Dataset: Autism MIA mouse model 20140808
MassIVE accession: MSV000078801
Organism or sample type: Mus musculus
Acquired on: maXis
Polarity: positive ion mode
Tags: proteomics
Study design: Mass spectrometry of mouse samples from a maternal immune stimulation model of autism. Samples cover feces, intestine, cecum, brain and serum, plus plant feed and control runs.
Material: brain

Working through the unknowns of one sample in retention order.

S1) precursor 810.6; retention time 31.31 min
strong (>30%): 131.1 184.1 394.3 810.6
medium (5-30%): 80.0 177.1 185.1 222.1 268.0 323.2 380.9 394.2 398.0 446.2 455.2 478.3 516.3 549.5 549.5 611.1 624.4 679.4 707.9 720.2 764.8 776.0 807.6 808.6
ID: Likely formula C46H84NO8P ([M+H]+, ion C46H85NO8P+).

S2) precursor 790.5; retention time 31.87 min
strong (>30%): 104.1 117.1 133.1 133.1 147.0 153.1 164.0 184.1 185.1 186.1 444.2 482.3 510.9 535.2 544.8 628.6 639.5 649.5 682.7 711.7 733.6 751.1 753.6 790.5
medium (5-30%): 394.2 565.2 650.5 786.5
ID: Tentative composition C45H77NO8P+.

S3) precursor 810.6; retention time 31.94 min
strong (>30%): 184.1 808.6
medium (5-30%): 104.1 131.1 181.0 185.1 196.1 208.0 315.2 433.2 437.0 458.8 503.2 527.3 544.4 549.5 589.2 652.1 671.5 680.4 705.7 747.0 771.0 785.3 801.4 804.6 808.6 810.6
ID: Probably PC 38:4, C46H84NO8P, as [M+H]+.

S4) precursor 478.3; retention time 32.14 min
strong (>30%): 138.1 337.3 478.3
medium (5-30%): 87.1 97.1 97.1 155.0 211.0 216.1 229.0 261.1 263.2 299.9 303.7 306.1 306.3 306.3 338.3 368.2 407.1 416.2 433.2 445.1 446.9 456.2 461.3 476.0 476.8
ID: A weak lead: LPE 18:2, C23H44NO7P, [M+H]+.

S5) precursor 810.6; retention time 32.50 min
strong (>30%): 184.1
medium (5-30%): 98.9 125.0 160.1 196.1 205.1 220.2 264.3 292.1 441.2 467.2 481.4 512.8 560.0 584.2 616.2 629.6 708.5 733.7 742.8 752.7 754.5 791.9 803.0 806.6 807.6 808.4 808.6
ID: Probably PC 38:4, C46H84NO8P, as [M+H]+.

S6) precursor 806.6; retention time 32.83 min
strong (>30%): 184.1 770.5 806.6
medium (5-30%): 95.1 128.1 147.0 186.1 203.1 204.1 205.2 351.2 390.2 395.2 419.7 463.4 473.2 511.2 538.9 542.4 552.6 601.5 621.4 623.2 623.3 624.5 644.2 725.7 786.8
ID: Likely formula C46H80NO8P ([M+H]+, ion C46H81NO8P+).

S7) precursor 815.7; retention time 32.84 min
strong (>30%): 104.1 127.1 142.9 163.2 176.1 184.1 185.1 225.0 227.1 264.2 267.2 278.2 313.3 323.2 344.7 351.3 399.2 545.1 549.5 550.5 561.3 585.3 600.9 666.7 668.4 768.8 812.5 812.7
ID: Probably SM 42:1;O2, C47H95N2O6P, as [M+H]+.

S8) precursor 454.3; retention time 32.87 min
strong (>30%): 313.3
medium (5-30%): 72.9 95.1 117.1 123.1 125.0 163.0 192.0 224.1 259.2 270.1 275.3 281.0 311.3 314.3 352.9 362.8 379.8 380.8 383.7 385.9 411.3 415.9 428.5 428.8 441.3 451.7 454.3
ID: Tentative composition C21H45NO7P+. Likely class: Glycerophospholipids. (p = 0.85)

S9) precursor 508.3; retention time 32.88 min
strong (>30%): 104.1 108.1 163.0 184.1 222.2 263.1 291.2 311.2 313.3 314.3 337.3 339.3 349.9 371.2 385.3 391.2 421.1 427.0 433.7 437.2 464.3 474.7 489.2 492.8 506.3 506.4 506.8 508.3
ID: Tentative composition C25H51NO7P+.

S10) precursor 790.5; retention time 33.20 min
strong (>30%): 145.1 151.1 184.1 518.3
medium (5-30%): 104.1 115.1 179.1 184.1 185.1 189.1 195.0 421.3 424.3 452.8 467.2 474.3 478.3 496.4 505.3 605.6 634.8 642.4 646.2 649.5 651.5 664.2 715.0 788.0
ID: Tentative composition C45H77NO8P+.

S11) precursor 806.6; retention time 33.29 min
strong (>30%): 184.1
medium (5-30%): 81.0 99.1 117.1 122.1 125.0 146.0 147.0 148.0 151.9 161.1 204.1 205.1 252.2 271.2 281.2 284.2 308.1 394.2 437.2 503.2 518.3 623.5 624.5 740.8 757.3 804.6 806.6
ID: Tentative composition C46H81NO8P+. (p = 0.68)

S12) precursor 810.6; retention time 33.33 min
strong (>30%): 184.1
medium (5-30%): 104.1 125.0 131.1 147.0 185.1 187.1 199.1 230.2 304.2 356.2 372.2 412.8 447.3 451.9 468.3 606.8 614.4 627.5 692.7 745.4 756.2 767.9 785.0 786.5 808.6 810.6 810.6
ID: Likely formula C46H84NO8P ([M+H]+, ion C46H85NO8P+). Likely class: Glycerophospholipids. (p = 0.74)

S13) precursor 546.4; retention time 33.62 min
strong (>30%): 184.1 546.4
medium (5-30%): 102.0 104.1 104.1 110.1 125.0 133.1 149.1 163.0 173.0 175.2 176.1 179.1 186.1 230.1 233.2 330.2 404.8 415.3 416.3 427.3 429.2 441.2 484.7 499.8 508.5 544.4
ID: Tentative composition C28H53NO7P+. This scan alone may not settle the call.

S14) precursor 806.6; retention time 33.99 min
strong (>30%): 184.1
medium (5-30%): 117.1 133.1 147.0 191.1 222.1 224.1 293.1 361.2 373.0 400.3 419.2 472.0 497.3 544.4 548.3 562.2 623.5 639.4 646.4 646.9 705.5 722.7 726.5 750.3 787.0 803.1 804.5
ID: Probably PC 38:6, C46H80NO8P, as [M+H]+. (p = 0.74)

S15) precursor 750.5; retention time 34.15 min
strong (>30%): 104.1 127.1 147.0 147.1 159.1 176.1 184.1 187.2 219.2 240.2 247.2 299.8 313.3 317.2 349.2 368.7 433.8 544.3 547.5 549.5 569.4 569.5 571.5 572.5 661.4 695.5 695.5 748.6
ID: Tentative composition C43H77NO7P+.

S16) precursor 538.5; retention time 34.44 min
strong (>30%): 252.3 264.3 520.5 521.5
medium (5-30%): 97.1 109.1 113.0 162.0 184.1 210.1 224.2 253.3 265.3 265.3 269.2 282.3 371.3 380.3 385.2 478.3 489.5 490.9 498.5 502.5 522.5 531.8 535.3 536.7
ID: Probably Cer 34:1;O2, C34H67NO3, as [M+H]+.

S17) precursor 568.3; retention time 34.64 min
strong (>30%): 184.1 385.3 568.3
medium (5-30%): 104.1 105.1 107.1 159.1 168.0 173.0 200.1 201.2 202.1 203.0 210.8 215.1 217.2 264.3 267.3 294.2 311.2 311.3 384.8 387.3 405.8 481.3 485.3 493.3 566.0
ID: A weak lead: LPC 22:6, C30H50NO7P, [M+H]+.

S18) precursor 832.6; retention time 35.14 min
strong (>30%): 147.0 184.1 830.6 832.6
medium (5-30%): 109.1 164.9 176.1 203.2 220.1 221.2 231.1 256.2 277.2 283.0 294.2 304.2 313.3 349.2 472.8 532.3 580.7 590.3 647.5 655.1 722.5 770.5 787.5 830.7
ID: A weak lead: PC 40:7, C48H82NO8P, [M+H]+.

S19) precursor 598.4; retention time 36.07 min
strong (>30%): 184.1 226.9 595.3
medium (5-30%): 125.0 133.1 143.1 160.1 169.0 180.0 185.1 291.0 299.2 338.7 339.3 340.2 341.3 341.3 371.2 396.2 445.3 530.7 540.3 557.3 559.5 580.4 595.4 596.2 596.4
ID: Tentative composition C32H57NO7P+.
